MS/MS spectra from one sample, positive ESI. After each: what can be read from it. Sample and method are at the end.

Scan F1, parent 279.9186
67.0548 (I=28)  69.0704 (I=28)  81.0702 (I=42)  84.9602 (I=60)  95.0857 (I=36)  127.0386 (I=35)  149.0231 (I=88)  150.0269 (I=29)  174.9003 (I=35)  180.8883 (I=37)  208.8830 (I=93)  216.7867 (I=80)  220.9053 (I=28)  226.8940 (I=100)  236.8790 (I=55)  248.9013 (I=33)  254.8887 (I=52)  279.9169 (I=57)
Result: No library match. No confident formula. Low-mass fragments fit 69.0704 C5H9+, 67.0548 C5H7+. The spectrum may be mixed. It comes off at 188 s. CE 40.

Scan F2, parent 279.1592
57.0705 (I=14)[C4H9+]  67.0546 (I=7)[C5H7+]  81.0579 (I=7)  81.0705 (I=11)[C6H9+]  84.9600 (I=12)  85.0287 (I=9)[C4H5O2+]  95.0857 (I=8)[C7H11+]  149.0232 (I=100)[C8H5O3+]  174.9001 (I=8)  206.8886 (I=11)  208.8833 (I=11)  216.8241 (I=34)  221.0181 (I=6)  223.0747 (I=7)  224.8979 (I=8)  236.9893 (I=10)  248.9009 (I=7)  262.1306 (I=9)
Result: Tentatively Dibutyl phthalate, CCCCOC(=O)c1ccccc1C(=O)OCCCC or a related isomer (C16H22O4, [M+H]+). Likely class: Benzene and substituted derivatives. (p = 0.58) The spectrum may be mixed. It comes off at 186 s. CE 40.
Ranked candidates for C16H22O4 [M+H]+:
- Dibutyl phthalate, CCCCOC(=O)c1ccccc1C(=O)OCCCC, p=0.58
- Diisobutyl phthalate, CC(C)COC(=O)c1ccccc1C(=O)OCC(C)C, p=0.08
- Butyl isobutyl phthalate, CCCCOC(=O)c1ccccc1C(=O)OCC(C)C, p=0.04
- none of these, p=0.30

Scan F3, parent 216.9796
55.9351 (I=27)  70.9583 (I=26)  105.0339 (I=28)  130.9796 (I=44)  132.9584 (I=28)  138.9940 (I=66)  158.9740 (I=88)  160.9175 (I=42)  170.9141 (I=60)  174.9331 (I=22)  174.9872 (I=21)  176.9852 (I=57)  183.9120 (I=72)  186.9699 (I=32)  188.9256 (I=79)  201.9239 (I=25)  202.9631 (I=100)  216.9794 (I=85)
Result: Likely inorganic or metal-containing ion. (p = 0.80) The spectrum may be mixed. It comes off at 188 s. CE 40.

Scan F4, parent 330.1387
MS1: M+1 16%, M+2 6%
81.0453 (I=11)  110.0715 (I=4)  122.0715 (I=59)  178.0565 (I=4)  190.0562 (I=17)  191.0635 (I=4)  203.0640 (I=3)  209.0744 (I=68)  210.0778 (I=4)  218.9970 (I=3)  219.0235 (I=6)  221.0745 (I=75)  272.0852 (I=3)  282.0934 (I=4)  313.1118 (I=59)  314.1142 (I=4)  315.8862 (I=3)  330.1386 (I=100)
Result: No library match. Ranked ion formulas (unconfirmed): C16H20N5OS+ (score 0.89, explains 86%). The first would be C16H19N5OS as [M+H]+. Under C16H20N5OS+: fragments: 313.1118 C16H17N4OS+, 272.0852 C14H14N3OS+, 221.0745 C11H13N2OS+, 209.0744 C10H13N2OS+, 203.0640 C11H11N2S+, 191.0635 C10H11N2S+, 122.0715 C6H8N3+, 110.0715 C5H8N3+, 81.0453 C4H5N2+. Neutral losses: NH3 to 313.1118. It comes off at 188 s. CE 40.

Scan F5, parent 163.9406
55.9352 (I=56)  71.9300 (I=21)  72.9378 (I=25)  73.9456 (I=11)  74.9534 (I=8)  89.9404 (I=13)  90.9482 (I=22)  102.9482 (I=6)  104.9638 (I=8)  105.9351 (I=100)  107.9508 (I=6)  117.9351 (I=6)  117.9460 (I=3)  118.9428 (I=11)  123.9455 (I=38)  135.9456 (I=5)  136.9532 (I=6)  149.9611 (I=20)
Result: Likely inorganic or metal-containing ion. (p = 0.80) The spectrum may be mixed. It comes off at 185 s. CE 40.

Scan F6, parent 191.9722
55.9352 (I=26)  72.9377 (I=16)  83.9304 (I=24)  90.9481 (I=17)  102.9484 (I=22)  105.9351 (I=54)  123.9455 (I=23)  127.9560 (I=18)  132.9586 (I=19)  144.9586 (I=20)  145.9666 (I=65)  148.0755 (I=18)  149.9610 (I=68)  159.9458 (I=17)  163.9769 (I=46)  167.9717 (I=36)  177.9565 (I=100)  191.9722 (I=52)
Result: Likely inorganic or metal-containing ion. (p = 0.80) The spectrum may be mixed. It comes off at 190 s. CE 40.

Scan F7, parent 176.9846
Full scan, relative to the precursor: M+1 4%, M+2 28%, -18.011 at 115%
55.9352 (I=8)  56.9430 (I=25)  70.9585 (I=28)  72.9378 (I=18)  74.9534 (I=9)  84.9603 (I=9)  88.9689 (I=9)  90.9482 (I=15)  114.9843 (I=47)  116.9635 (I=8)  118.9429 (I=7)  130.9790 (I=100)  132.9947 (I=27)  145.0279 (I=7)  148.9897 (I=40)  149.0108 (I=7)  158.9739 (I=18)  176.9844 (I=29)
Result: Likely inorganic or metal-containing ion. (p = 0.80). It comes off at 188 s. CE 40.

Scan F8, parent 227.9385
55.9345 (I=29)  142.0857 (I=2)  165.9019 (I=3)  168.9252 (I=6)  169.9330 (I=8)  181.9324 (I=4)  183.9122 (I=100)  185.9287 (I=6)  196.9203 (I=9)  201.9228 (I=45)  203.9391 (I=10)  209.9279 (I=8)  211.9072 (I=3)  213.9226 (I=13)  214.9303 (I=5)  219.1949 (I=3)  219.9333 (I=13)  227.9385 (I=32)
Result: Likely inorganic or metal-containing ion. (p = 0.80). It comes off at 187 s. CE 40.

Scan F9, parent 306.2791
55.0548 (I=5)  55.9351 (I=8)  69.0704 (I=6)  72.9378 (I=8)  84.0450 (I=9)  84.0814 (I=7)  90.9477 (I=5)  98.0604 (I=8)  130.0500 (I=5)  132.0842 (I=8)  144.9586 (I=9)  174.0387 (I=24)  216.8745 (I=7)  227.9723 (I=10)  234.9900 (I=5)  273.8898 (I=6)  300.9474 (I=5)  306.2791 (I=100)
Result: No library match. No confident formula. Low-mass fragments fit 98.0604 C5H8NO+, 84.0814 C5H10N+, 84.0450 C4H6NO+, 69.0704 C5H9+, 55.0548 C4H7+. The spectrum may be mixed. It comes off at 186 s. CE 40.

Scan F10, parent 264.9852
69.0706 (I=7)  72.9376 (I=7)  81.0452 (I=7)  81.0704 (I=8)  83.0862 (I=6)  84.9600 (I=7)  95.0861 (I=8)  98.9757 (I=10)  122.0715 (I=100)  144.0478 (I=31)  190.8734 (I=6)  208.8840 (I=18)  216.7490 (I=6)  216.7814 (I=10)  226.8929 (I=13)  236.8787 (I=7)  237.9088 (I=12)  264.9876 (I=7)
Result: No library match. No confident formula. Low-mass fragments fit 81.0452 C4H5N2+. The spectrum may be mixed. It comes off at 188 s. CE 40.

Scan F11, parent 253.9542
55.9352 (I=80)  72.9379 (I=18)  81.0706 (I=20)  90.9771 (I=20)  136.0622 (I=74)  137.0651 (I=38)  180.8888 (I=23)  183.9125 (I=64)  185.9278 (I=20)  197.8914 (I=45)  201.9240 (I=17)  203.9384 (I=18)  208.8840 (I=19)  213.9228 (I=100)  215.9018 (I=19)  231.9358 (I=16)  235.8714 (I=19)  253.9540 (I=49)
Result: Likely inorganic or metal-containing ion. (p = 0.80) The spectrum may be mixed. It comes off at 186 s. CE 40.

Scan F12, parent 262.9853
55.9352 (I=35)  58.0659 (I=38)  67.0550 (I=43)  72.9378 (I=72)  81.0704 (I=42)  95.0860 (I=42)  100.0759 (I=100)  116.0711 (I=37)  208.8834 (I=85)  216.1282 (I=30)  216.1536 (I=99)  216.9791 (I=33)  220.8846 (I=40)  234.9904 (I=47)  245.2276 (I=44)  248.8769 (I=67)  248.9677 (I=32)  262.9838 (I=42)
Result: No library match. No confident formula. Neutral losses: CO to 234.9904. Low-mass fragments fit 58.0659 C3H8N+. The spectrum may be mixed. It comes off at 187 s. CE 40.

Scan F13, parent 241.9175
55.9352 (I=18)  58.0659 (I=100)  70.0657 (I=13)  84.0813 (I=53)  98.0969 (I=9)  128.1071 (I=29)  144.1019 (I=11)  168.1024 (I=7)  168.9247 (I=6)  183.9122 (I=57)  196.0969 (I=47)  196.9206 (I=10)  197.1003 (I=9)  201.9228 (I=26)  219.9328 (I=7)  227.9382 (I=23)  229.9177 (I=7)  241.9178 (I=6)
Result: Probably not a sample metabolite as such: iron adduct ion, FeC3H6O7S+. (p = 0.87) The spectrum may be mixed. It comes off at 188 s. CE 40.

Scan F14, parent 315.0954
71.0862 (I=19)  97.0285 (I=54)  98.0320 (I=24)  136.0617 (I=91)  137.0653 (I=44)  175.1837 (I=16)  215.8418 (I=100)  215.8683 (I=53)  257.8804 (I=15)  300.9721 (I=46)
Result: The ion is C11H16N5O4S+. The selected precursor is its M+1 isotope peak. It comes off at 189 s. CE 40.

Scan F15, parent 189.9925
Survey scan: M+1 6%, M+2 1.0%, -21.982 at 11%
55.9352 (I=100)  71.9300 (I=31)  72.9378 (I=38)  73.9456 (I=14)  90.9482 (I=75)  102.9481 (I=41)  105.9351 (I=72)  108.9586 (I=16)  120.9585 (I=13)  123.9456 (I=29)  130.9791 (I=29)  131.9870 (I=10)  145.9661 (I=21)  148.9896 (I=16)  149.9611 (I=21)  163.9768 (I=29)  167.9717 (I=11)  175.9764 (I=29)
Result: Likely inorganic or metal-containing ion. (p = 0.80). It comes off at 189 s. CE 40.

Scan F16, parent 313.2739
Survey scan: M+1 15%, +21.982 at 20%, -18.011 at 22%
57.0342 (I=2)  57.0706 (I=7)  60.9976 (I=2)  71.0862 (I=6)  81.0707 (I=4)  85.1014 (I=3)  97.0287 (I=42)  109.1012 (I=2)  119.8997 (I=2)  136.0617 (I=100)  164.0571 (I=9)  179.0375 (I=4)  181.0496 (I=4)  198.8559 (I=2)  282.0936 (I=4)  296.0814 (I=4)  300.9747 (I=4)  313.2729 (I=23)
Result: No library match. No confident formula. Low-mass fragments fit 97.0287 C5H5O2+, 71.0862 C5H11+, 57.0706 C4H9+. It comes off at 189 s. CE 40.

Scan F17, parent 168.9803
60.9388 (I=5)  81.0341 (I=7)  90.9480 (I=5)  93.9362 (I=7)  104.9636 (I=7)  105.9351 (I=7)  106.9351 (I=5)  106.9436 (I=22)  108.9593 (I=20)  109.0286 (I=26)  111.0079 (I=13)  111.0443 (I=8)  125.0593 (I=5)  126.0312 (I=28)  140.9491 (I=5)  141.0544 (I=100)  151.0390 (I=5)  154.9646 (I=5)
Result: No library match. No confident formula. The spectrum may be mixed. It comes off at 185 s. CE 40.

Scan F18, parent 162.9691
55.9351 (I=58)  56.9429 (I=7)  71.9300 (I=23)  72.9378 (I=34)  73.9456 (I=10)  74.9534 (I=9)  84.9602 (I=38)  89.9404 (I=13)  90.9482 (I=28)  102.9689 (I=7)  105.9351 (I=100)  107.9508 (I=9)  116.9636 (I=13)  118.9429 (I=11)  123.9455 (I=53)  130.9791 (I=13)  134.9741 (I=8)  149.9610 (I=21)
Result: Likely inorganic or metal-containing ion. (p = 0.80) The spectrum may be mixed. It comes off at 186 s. CE 40.

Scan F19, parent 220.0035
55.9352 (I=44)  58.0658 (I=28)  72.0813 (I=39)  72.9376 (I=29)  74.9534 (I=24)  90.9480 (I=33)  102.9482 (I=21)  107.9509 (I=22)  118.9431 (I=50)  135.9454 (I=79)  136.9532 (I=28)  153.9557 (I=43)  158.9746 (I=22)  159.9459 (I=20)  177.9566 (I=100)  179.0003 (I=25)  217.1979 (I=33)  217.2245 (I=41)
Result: Likely inorganic or metal-containing ion. (p = 0.80) The spectrum may be mixed. It comes off at 188 s. CE 40.

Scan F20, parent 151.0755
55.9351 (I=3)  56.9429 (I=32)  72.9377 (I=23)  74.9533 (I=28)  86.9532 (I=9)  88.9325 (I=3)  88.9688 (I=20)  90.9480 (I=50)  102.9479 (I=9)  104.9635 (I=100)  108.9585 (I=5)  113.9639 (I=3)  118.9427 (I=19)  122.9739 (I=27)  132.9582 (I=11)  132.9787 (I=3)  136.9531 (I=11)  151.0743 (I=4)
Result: Likely inorganic or metal-containing ion. (p = 0.80) The spectrum may be mixed. It comes off at 184 s. CE 40.

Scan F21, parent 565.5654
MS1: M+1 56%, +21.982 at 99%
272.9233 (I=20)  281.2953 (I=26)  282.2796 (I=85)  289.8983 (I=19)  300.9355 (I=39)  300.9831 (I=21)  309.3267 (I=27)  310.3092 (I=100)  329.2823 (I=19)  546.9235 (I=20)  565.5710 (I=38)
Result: The ion is C36H73N2O2+. This scan alone may not settle the call. It comes off at 189 s. CE 40.

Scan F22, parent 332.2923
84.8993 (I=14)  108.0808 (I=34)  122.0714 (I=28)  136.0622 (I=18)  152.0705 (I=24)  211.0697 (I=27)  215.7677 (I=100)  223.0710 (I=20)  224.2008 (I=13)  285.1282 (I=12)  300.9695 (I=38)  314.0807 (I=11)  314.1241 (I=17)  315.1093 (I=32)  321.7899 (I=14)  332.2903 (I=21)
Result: Best ion formula, uncertain: C20H39NNaO+. This ion alone may not settle the call. Some main peaks are unassigned, so the spectrum may be mixed. The spectrum may be mixed. It comes off at 189 s. CE 40.

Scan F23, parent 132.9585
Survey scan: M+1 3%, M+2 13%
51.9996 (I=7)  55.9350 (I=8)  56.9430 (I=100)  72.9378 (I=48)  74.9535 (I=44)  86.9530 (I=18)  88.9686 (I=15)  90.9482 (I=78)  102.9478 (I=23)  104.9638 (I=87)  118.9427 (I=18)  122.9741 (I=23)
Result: Likely inorganic or metal-containing ion. (p = 0.80). It comes off at 187 s. CE 40.

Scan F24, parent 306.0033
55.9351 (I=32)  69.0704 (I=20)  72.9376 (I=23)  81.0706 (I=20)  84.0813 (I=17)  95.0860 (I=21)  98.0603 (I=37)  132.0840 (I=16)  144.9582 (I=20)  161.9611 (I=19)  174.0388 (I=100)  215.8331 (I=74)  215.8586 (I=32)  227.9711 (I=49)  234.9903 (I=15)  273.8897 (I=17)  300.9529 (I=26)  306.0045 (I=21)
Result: Probably not a sample metabolite as such: iron adduct ion, FeC9H14O8+. (p = 0.60) The spectrum may be mixed. It comes off at 187 s. CE 40.

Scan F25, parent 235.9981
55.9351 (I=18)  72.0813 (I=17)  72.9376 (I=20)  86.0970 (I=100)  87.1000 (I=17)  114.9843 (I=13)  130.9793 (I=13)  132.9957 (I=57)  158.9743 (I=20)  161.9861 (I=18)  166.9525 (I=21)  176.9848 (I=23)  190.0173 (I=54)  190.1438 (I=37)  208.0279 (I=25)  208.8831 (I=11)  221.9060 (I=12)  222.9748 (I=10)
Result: Likely inorganic or metal-containing ion. This scan alone may not settle the call. (p = 0.78) The spectrum may be mixed. It comes off at 185 s. CE 40.

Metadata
Sample origin: Triticum aestivum
Instrument: Thermo Q Exactive HF-X Orbitrap
Sample metadata: material: grain; method: positive polarity, C18; extract: 80% methanol; strain: Zhengmai 7698; cultivar: ZM7698; chromatography: Reversed phase; Thermo Hypersil GOLD C18 (100 x 2.1mm, 1.9um)
Title: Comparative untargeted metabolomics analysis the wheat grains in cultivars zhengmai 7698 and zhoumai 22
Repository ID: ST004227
